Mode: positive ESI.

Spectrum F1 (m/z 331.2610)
81.0698 67 C6H9+
93.0697 63 C7H9+
95.0852 58 C7H11+
107.0856 72 C8H11+
109.1013 51 C8H13+
121.1009 52 C9H13+
149.0234 100
161.1324 43 C12H17+
241.0019 62
259.0115 48
Call: The ion is C22H35O2+. Estimated probability 0.99. Observed at 9.1 min.

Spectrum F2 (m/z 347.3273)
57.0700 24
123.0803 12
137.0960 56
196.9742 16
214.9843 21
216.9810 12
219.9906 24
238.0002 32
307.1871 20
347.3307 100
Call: By mass alone: 57.0700 C4H9+. No formula scored well. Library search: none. Observed at 8.4 min.

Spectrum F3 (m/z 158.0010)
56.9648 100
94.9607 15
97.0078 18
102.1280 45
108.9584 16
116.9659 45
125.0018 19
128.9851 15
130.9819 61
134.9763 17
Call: Reads as inorganic or metal-containing ion. Estimated probability 0.80. Observed at 4.9 min.

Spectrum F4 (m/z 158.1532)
46.0287 22 CH4NO+
57.0700 77 C4H9+
70.0657 12 C4H8N+ loss of C5H12O
97.9902 12
100.1122 11 C6H14N+ loss of C3H6O
102.1279 100 C6H16N+ loss of C3H4O
115.9638 11
125.0031 14
131.9738 11
134.0122 17
Call: C9H20NO+; most likely C9H19NO as [M+H]+. No structure assigned. Estimated probability 0.79. Observed at 7.2 min.

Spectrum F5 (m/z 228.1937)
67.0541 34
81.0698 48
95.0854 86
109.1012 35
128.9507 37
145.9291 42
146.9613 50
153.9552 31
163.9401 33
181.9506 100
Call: C13H26NO2+; most likely C13H22O2 as [M+NH4]+. No structure assigned. Much of the strong signal is not assigned to this ion. Observed at 7.3 min.

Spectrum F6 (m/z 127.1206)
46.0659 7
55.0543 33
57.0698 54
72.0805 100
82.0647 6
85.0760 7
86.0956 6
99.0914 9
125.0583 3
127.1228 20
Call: By mass alone: 86.0956 C5H12N+, 46.0659 C2H8N+. No formula scored well. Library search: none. Observed at 8.7 min.

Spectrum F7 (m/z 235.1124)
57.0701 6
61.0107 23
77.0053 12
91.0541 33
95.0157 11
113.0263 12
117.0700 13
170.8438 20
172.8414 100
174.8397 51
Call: By mass alone: 117.0700 C9H9+, 91.0541 C7H7+, 57.0701 C4H9+. No formula scored well. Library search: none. Observed at 6.5 min.

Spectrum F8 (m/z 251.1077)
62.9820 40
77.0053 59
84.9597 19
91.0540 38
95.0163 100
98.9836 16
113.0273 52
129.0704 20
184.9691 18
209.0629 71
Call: Losses from the precursor: C3H6 to 209.0629. By mass alone: 129.0704 C10H9+, 91.0540 C7H7+. No formula scored well. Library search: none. Observed at 5.9 min.

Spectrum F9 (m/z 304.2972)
57.0700 38 C4H9+
81.0696 13 C6H9+
91.0538 100 C7H7+
109.1006 15 C8H13+
123.1167 11 C9H15+
130.9806 20
137.0958 40
151.1116 14
212.2367 87 C14H30N+ loss of C7H8
304.3004 86 precursor
Call: [M]+ of C21H38N; a weak lead is Benzododecinium, CCCCCCCCCCCC[N+](C)(C)Cc1ccccc1 or something close to it. Class: Benzene and substituted derivatives. Estimated probability 0.56. Observed at 8.2 min.
Possible structures for C21H38N [M]+ (probability): Benzododecinium, CCCCCCCCCCCC[N+](C)(C)Cc1ccccc1: 0.56; other: 0.44

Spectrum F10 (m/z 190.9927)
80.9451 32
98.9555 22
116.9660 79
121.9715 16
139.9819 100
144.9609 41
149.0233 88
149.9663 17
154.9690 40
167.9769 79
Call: Reads as inorganic or metal-containing ion. Estimated probability 0.80. Observed at 4.5 min.

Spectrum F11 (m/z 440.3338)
81.0697 100 C6H9+
93.0699 64 C7H9+
95.0854 96 C7H11+
107.0857 67 C8H11+
109.1015 66 C8H13+
121.1011 63 C9H13+
135.1168 75 C10H15+
147.1165 61 C11H15+
149.1324 70 C11H17+
161.1323 66 C12H17+
Call: C25H46NO5+; most likely C25H42O5 as [M+NH4]+. No structure assigned. Another ion of the same compound would help confirm this. Estimated probability 0.73. Observed at 9.1 min.

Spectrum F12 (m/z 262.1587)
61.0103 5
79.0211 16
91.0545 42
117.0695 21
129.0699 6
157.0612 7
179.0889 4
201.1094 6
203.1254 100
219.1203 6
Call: By mass alone: 129.0699 C10H9+, 117.0695 C9H9+, 91.0545 C7H7+. No formula scored well. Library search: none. Observed at 7.2 min.

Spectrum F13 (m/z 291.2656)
57.0699 24 C4H9+
62.9817 11
123.0798 5 C8H11O+
137.0959 67 C9H13O+
138.0987 9
151.1116 5 C10H15O+
203.1237 3
210.9977 20
235.2045 5 C16H27O+ loss of C4H8
291.2680 100 precursor
Call: Best ion formula, uncertain: C20H35O+. A better scan would help confirm this. Estimated probability 0.73. Observed at 7.5 min.

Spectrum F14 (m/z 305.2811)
57.0699 21 C4H9+
73.0647 11 C4H9O+
137.0960 69 C9H13O+
138.0994 4
151.1121 5 C10H15O+
178.1355 11 C12H18O+•
221.1892 4 C15H25O+ loss of C6H12
238.9171 7
249.2218 7 C17H29O+ loss of C4H8
305.2836 100 precursor
Call: C21H37O+; most likely C21H36O as [M+H]+. No structure assigned. Estimated probability 0.77. Observed at 7.7 min.

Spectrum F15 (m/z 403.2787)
81.0698 2 C6H9+
109.1014 2 C8H13+
227.1806 4
245.1919 2
251.1622 2 C13H24NaO3+
267.2113 2 C20H27+
283.2631 15 C18H35O2+
385.2731 3 C23H38NaO3+ loss of H2O
401.2882 3
403.2819 100 precursor
Call: Best ion formula, uncertain: C23H40NaO4+. Estimated probability 0.54. Observed at 8.3 min.
Possible structures for C23H40O4 [M+Na]+ (probability): Persin, CCCCCC=CCC=CCCCCCCCC(=O)CC(O)COC(C)=O: 0.14; other: 0.86

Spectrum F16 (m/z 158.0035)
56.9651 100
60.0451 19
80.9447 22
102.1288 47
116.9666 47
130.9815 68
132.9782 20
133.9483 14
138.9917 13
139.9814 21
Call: Reads as inorganic or metal-containing ion. Estimated probability 0.80. Observed at 5.0 min.

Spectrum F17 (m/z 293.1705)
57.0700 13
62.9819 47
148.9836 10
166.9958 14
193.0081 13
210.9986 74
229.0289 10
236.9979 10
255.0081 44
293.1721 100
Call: By mass alone: 57.0700 C4H9+. No formula scored well. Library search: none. Observed at 6.7 min.

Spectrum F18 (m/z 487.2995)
81.0691 4 C6H9+
83.0863 3
89.0602 8
93.0702 3
109.1005 6 C8H13+
135.1172 4
387.2859 4 C23H40NaO3+
409.2710 3
427.2812 100 C25H40NaO4+ loss of C2H4O2
469.2915 3
Call: C27H44NaO6+; most likely C27H44O6 as [M+Na]+. No structure assigned. Estimated probability 0.83. Observed at 9.5 min.

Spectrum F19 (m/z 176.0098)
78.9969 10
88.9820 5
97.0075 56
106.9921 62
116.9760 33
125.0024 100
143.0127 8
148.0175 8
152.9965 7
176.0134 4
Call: Tentative formulas, best first: C5H7NO4P+ (score 0.09, explains 46%). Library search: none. Observed at 5.2 min.

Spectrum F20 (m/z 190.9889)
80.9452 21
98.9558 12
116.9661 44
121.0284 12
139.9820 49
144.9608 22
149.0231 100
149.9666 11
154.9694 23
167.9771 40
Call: Reads as inorganic or metal-containing ion. Estimated probability 0.80. Observed at 4.9 min.

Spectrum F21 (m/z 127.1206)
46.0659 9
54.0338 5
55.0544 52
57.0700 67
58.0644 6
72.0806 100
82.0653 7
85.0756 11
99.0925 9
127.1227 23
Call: Losses from the precursor: C3H6 to 85.0756. By mass alone: 85.0756 C4H9N2+, 58.0644 C3H8N+, 46.0659 C2H8N+. No formula scored well. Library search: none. Observed at 6.9 min.

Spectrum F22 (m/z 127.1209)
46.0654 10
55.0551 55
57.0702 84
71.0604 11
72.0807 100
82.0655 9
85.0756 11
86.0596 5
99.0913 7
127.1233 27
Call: Losses from the precursor: C3H6 to 85.0756, C4H8 to 71.0604. By mass alone: 99.0913 C5H11N2+, 85.0756 C4H9N2+, 46.0654 C2H8N+. No formula scored well. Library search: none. Observed at 8.2 min.

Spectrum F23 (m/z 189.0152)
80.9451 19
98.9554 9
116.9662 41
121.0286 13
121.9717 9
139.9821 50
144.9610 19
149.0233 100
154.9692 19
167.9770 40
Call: Reads as inorganic or metal-containing ion. Estimated probability 0.80. Observed at 4.8 min.

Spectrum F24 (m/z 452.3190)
89.0598 66 C4H9O2+
101.0963 17 C6H13O+ (*CCOCCCC)
107.0697 15 C4H11O3+
145.1221 50 C8H17O2+ (*CCOCCOCCCC)
155.0701 79 C8H11O3+
157.0857 30 C8H13O3+
163.1327 100 C8H19O3+ (*OCCOCCOCCCC)
173.0806 19 C8H13O4+
217.1075 23 C10H17O5+
317.1957 37
Call: [M+NH4]+ of C22H42O8, probably Bis[2-(2-butoxyethoxy)ethyl] hexandioate, CCCCOCCOCCOC(=O)CCCCC(=O)OCCOCCOCCCC. Estimated probability 0.70. Observed at 8.8 min.
Possible structures for C22H42O8 [M+NH4]+ (probability): Bis[2-(2-butoxyethoxy)ethyl] hexandioate, CCCCOCCOCCOC(=O)CCCCC(=O)OCCOCCOCCCC: 0.70; other: 0.30

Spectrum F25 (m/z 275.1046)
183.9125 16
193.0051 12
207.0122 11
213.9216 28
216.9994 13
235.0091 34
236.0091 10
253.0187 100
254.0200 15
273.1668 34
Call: No formula scored well. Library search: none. Observed at 6.6 min.

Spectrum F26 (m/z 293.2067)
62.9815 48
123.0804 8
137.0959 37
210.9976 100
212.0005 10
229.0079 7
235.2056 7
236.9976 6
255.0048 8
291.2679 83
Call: Best ion formula, uncertain: C16H30NaO3+. Another ion of the same compound would help confirm this. Much of the strong signal is not assigned to this ion. Observed at 8.7 min.

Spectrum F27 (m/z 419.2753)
109.1010 31 C8H13+
199.0938 40 C8H16NaO4+
210.9980 19
241.0006 16
249.1472 26
267.1547 13
272.9737 16
319.1885 100 C17H28NaO4+
387.2503 76 C22H36NaO4+ loss of CH4O
401.2659 13 C23H38NaO4+ loss of H2O
Call: Best ion formula, uncertain: C23H40NaO5+. A better scan would help confirm this. Estimated probability 0.74. Observed at 8.5 min.

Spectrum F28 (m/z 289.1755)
57.0700 46 C4H9+
69.0700 32 C5H9+
81.0705 49 C6H9+
95.0858 59 C7H11+
107.0862 37 C8H11+
109.1016 34 C8H13+
137.0955 100 C9H13O+
145.1014 40 C11H13+
149.0236 31
241.0032 49
Call: C16H26NaO3+; most likely C16H26O3 as [M+Na]+. No structure assigned. A better scan would help confirm this. Estimated probability 0.86. Observed at 8.6 min.

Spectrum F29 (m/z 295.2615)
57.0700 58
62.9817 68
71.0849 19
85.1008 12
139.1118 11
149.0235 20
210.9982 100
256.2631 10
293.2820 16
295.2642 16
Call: By mass alone: 85.1008 C6H13+, 71.0849 C5H11+, 57.0700 C4H9+. No formula scored well. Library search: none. Observed at 9.9 min.

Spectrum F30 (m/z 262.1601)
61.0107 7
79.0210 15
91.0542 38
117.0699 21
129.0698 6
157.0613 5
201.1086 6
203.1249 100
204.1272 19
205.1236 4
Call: By mass alone: 129.0698 C10H9+, 117.0699 C9H9+, 91.0542 C7H7+. No formula scored well. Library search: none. Observed at 7.7 min.

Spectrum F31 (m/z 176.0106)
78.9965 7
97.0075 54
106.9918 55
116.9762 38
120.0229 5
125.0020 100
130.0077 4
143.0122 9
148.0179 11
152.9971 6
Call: Losses from the precursor: CO to 148.0179. Tentative formulas, best first: C4H6N3O3S+ (score 0.65, explains 69%). If right, neutral C4H5N3O3S, [M+H]+. Under C4H6N3O3S+: assigned ions: 148.0179 C3H6N3O2S+, 130.0077 C3H4N3OS+, 116.9762 C2HN2O2S+. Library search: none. Observed at 4.4 min.

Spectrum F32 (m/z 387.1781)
69.0337 13 C4H5O+
83.0494 6 C5H7O+
85.0285 6 C4H5O2+
93.0705 7 C7H9+
105.0704 100 C8H9+
106.0735 7
121.0651 39 C8H9O+
149.0235 6 C8H5O3+
203.1254 11
329.0688 6
Call: C22H27O6+; most likely C22H26O6 as [M+H]+. No structure assigned. Estimated probability 0.73. Observed at 7.8 min.
Possible structures for C22H26O6 [M+H]+ (probability): Cc1ccc(C2OC3COC(c4ccc(C)cc4)OC3C(C(O)CO)O2)cc1: 0.34; Cc1ccccc1C1(C)OC2COC(c3ccccc3)OC2C(C(O)CO)O1: 0.11; Cc1ccc(C2OCC(C(O)C(O)C3COC(c4ccc(C)cc4)O3)O2)cc1: 0.06; CC1(c2ccccc2)OC2COC(C)(c3ccccc3)OC2C(C(O)CO)O1: 0.05; Cc1ccc(C2OCC(C3OC(c4ccc(C)cc4)OC3C(O)CO)O2)cc1: 0.04; other: 0.40

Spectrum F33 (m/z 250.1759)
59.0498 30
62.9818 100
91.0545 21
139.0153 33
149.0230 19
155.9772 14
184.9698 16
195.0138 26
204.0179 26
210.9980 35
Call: Best ion formula, uncertain: C13H25NNaO2+. Another ion of the same compound would help confirm this. Much of the strong signal is not assigned to this ion. Observed at 7.3 min.

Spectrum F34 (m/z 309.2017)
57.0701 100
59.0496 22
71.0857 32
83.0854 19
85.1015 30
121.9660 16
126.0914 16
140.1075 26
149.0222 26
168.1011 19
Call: By mass alone: 140.1075 C8H14NO+, 85.1015 C6H13+, 83.0854 C6H11+, 71.0857 C5H11+, 59.0496 C3H7O+, 57.0701 C4H9+. No formula scored well. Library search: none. Observed at 9.3 min.

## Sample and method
Organism: Taonia atomaria
Mass spectrometer: LCMS-qTOF
Preparation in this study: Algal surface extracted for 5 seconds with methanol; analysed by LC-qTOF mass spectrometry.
Material: algal surface extract
Extract: methanol, 5 s surface rinse
Study: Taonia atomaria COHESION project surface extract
Keywords: Seaweed, Surface, Brown algae, Surface metabolites
Accession: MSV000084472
